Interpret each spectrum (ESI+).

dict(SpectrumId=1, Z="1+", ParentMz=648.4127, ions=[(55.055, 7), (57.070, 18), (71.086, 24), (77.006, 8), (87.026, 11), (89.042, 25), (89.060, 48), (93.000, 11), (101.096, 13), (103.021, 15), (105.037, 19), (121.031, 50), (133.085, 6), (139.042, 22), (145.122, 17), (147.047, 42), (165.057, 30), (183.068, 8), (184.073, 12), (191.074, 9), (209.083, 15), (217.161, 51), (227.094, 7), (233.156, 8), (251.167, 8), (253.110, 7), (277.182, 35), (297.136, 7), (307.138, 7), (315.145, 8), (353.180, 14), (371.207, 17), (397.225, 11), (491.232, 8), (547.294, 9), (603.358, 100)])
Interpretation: Tentative composition C30H66NO9S2+. Confidence 0.51. It comes off at 17.6 min.
Fragment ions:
- 55.055: C4H7+
- 57.070: C4H9+
- 71.086: C5H11+
- 77.006: C2H5OS+
- 87.026: C4H7S+
- 89.042: C4H9S+
- 89.060: C4H9O2+
- 93.000: C2H5O2S+
- 101.096: C6H13O+
- 103.021: C4H7OS+
- 105.037: C4H9OS+
- 121.031: C4H9O2S+
- 133.085: C6H13O3+
- 139.042: C4H11O3S+
- 145.122: C8H17O2+
- 147.047: C6H11O2S+
- 165.057: C6H13O3S+
- 183.068: C6H15O4S+
- 184.073: C9H12O4+•
- 191.074: C8H15O3S+
- 217.161: C12H25OS+
- 227.094: C8H19O5S+
- 233.156: C12H25O2S+
- 251.167: C12H27O3S+
- 253.110: C10H21O5S+
- 277.182: C14H29O3S+
- 297.136: C12H25O6S+
- 371.207: C16H35O7S+
- 397.225: C18H37O7S+
- 491.232: C20H43O9S2+
- 547.294: C24H51O9S2+
- 603.358: C28H59O9S2+ (loss of C2H7N)

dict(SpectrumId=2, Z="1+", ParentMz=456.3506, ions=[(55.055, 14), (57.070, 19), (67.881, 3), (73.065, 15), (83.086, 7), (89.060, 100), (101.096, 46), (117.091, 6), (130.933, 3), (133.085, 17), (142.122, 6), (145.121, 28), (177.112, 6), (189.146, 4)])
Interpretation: [M+NH4]+ of C22H46O8; best candidate, uncertain: CCCCOCCOCCOCCOCCOCCOCCOCCOCCCC. Class: Organooxygen compounds. Confidence 0.64. It comes off at 17.5 min.
Structure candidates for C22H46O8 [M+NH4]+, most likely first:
- CCCCOCCOCCOCCOCCOCCOCCOCCOCCCC 0.64
- something else 0.36
Fragment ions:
- 55.055: C4H7+
- 57.070: C4H9+
- 73.065: C4H9O+
- 83.086: C6H11+
- 89.060: C4H9O2+
- 101.096: C6H13O+
- 117.091: C6H13O2+
- 133.085: C6H13O3+
- 145.121: C8H17O2+
- 177.112: C8H17O4+

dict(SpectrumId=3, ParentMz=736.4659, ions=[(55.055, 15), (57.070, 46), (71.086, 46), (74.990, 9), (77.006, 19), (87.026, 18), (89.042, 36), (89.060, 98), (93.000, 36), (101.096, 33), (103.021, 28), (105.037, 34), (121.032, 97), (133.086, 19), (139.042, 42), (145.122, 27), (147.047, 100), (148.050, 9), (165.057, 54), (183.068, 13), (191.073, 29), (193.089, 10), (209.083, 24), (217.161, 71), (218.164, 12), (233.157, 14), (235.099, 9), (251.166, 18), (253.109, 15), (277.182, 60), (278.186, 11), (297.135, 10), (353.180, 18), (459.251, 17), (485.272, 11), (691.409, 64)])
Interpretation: Losses from the precursor: C2H7N to 691.409. By mass alone: 101.096 C6H13O+, 89.060 C4H9O2+, 71.086 C5H11+, 57.070 C4H9+, 55.055 C4H7+. Often a marker: 89.060 (polyethylene glycol unit); isomers are possible. No confident formula. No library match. It comes off at 17.5 min.

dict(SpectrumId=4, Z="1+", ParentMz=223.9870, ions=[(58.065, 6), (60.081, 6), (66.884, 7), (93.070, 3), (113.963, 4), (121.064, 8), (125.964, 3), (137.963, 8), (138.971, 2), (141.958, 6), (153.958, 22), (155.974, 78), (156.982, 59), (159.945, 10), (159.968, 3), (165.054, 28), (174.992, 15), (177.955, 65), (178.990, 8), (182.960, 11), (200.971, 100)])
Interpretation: Reads as inorganic or metal-containing ion. Confidence 0.80. It comes off at 17.6 min.

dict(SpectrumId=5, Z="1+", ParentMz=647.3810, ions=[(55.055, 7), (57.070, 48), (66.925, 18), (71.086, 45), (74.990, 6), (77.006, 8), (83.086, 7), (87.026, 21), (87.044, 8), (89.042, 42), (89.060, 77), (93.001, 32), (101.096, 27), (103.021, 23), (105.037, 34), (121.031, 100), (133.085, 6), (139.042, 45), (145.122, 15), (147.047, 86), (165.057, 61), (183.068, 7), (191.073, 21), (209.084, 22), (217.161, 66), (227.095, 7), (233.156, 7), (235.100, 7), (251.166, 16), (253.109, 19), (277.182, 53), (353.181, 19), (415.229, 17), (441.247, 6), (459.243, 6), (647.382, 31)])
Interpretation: By mass alone: 89.060 C4H9O2+, 87.044 C4H7O2+, 83.086 C6H11+, 71.086 C5H11+, 57.070 C4H9+, 55.055 C4H7+. Often a marker: 89.060 (polyethylene glycol unit); isomers are possible. No confident formula. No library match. It comes off at 17.5 min.

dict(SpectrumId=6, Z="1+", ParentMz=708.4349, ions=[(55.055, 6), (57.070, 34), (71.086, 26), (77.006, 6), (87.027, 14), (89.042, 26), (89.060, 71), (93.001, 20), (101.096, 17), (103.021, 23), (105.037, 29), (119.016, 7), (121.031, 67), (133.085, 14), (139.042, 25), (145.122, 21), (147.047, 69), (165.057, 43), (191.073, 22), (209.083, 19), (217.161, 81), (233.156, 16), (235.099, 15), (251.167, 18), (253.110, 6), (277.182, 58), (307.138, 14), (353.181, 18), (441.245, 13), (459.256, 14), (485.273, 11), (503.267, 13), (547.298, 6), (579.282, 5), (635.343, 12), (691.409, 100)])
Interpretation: Losses from the precursor: NH3 to 691.409. By mass alone: 101.096 C6H13O+, 89.060 C4H9O2+, 71.086 C5H11+, 57.070 C4H9+, 55.055 C4H7+. Often a marker: 89.060 (polyethylene glycol unit); isomers are possible. No confident formula. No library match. It comes off at 17.5 min.

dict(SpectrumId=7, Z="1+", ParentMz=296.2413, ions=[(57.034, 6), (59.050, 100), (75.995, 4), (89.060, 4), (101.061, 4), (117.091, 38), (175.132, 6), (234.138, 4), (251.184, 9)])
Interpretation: Likely formula C14H30O5 ([M+NH4]+, ion C14H34NO5+). Confidence 0.71. It comes off at 17.6 min.
Structure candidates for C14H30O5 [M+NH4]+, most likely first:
- CCOCC(C)OCC(C)OCC(C)OCC(C)O 0.27
- 2-[2-[2-(2-ethoxypropoxy)propoxy]propoxy]propan-1-ol, CCOC(C)COC(C)COC(C)COC(C)CO 0.08
- CCOCCCOCCCOCCCOCCCO (in silico) 0.03
- something else 0.62
Fragment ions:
- 57.034: C3H5O+
- 59.050: C3H7O+
- 89.060: C4H9O2+
- 117.091: C6H13O2+
- 251.184: C12H27O5+ (loss of C2H7N)

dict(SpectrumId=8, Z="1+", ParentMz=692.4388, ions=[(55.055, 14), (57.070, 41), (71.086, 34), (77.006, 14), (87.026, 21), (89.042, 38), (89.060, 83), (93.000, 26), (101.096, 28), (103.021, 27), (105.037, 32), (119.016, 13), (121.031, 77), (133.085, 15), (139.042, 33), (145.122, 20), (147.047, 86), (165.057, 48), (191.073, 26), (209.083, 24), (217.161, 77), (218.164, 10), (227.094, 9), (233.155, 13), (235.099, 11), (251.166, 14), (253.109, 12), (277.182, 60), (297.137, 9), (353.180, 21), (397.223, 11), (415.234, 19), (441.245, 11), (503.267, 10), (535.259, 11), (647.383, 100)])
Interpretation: Losses from the precursor: C2H7N to 647.383. By mass alone: 89.060 C4H9O2+, 71.086 C5H11+, 57.070 C4H9+, 55.055 C4H7+. Often a marker: 89.060 (polyethylene glycol unit); isomers are possible. No confident formula. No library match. It comes off at 17.6 min.

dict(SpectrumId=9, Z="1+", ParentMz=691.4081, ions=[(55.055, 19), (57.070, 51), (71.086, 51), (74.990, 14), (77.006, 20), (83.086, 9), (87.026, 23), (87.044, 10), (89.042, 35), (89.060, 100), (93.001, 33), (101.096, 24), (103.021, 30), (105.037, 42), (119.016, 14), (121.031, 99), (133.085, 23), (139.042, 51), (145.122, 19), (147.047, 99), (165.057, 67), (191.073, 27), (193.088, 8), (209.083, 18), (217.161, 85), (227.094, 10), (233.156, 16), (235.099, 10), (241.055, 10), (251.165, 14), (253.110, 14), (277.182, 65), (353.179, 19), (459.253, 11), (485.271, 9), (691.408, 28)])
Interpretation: By mass alone: 101.096 C6H13O+, 89.060 C4H9O2+, 87.044 C4H7O2+, 83.086 C6H11+, 71.086 C5H11+, 57.070 C4H9+, 55.055 C4H7+. Often a marker: 89.060 (polyethylene glycol unit); isomers are possible. No confident formula. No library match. It comes off at 17.5 min.

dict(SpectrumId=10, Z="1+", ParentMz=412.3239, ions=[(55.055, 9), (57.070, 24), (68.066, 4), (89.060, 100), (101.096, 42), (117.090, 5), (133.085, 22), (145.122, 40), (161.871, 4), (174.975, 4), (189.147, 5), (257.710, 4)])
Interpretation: [M+NH4]+ of C20H42O7; best candidate, uncertain: CCCCOCCOCCOCCOCCOCCOCCOCCCC. Class: Organooxygen compounds. Confidence 0.70. It comes off at 17.6 min.
Structure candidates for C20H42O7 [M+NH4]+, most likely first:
- CCCCOCCOCCOCCOCCOCCOCCOCCCC 0.70
- something else 0.30
Fragment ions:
- 55.055: C4H7+
- 57.070: C4H9+
- 89.060: C4H9O2+
- 101.096: C6H13O+
- 117.090: C6H13O2+
- 133.085: C6H13O3+
- 145.122: C8H17O2+
- 189.147: C10H21O3+

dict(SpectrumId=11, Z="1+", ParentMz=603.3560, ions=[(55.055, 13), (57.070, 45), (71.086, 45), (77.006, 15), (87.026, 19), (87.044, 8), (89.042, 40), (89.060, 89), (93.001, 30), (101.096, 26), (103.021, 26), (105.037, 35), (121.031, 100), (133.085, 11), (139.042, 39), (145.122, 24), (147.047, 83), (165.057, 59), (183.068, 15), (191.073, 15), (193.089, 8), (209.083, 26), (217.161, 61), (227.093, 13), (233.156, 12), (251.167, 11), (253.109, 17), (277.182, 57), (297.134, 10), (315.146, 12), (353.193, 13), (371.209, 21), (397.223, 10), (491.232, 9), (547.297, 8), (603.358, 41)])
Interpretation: By mass alone: 101.096 C6H13O+, 89.060 C4H9O2+, 87.044 C4H7O2+, 71.086 C5H11+, 57.070 C4H9+, 55.055 C4H7+. Often a marker: 89.060 (polyethylene glycol unit); isomers are possible. No confident formula. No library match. It comes off at 17.6 min.

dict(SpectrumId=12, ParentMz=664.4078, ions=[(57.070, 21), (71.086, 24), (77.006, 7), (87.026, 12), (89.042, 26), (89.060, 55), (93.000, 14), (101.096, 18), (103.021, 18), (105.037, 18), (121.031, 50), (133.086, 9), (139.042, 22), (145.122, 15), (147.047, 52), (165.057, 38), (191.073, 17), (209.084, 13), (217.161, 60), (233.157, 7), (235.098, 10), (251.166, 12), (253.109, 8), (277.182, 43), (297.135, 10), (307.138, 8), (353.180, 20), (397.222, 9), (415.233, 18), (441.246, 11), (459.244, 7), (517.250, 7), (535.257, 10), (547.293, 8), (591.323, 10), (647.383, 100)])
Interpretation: Losses from the precursor: NH3 to 647.383. By mass alone: 101.096 C6H13O+, 89.060 C4H9O2+, 71.086 C5H11+, 57.070 C4H9+. Often a marker: 89.060 (polyethylene glycol unit); isomers are possible. Formula candidates: C33H62NO10S+ 0.24. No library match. It comes off at 17.6 min.

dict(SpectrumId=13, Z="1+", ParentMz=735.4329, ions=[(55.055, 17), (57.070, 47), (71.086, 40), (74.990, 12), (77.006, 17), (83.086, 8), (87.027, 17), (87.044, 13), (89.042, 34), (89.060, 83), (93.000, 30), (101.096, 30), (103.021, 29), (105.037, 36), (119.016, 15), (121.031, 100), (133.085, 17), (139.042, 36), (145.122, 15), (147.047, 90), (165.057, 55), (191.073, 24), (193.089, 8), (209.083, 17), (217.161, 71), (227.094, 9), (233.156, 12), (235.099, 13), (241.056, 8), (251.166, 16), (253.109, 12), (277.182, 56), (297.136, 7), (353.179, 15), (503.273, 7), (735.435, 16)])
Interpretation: By mass alone: 101.096 C6H13O+, 89.060 C4H9O2+, 87.044 C4H7O2+, 83.086 C6H11+, 71.086 C5H11+, 57.070 C4H9+, 55.055 C4H7+. Often a marker: 89.060 (polyethylene glycol unit); isomers are possible. No confident formula. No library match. It comes off at 17.4 min.

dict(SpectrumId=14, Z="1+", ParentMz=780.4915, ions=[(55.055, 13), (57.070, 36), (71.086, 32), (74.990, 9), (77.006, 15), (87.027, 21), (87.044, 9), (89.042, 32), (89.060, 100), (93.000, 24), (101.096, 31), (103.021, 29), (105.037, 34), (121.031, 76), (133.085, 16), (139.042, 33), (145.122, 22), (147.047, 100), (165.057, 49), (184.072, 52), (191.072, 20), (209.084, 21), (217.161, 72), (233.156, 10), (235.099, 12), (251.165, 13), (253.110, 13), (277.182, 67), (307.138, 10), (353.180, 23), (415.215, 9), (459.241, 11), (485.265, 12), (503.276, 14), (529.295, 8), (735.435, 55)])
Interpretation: Losses from the precursor: C2H7N to 735.435. By mass alone: 101.096 C6H13O+, 89.060 C4H9O2+, 87.044 C4H7O2+, 71.086 C5H11+, 57.070 C4H9+, 55.055 C4H7+. Often a marker: 89.060 (polyethylene glycol unit); isomers are possible. No confident formula. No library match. It comes off at 17.4 min.

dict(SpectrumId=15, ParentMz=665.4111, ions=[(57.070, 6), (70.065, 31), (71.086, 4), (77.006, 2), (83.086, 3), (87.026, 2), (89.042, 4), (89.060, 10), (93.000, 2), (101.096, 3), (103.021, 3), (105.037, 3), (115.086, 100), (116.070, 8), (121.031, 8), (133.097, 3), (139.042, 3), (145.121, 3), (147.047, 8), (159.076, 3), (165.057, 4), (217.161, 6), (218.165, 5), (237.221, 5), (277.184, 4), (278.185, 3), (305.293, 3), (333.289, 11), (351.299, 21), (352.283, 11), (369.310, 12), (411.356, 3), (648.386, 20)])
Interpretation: Losses from the precursor: NH3 to 648.386. By mass alone: 116.070 C5H10NO2+, 115.086 C5H11N2O+, 89.060 C4H9O2+, 70.065 C4H8N+, 57.070 C4H9+. Often a marker: 70.065 (proline immonium); isomers are possible. Formula candidates: C31H61N4O9S+ 0.11. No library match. It comes off at 17.6 min.

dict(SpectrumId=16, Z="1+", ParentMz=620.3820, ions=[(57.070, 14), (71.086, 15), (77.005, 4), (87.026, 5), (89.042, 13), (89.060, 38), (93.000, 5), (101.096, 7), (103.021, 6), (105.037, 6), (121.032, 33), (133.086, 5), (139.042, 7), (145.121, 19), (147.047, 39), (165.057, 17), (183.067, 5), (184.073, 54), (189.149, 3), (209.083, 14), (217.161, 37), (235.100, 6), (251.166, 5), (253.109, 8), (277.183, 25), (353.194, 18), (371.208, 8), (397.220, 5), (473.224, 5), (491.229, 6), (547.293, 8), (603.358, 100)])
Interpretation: Losses from the precursor: NH3 to 603.358. By mass alone: 101.096 C6H13O+, 89.060 C4H9O2+, 71.086 C5H11+, 57.070 C4H9+. Often a marker: 89.060 (polyethylene glycol unit); isomers are possible. No confident formula. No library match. It comes off at 17.6 min.

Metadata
Organism or sample type: Postechiella marina
Instrument: Q Exactive Plus
Preparation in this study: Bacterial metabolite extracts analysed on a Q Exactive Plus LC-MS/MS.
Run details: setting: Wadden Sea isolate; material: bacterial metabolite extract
Data set: microbeMASST submission MPI Bremen
Tags: Bacteria, Metabolite extract
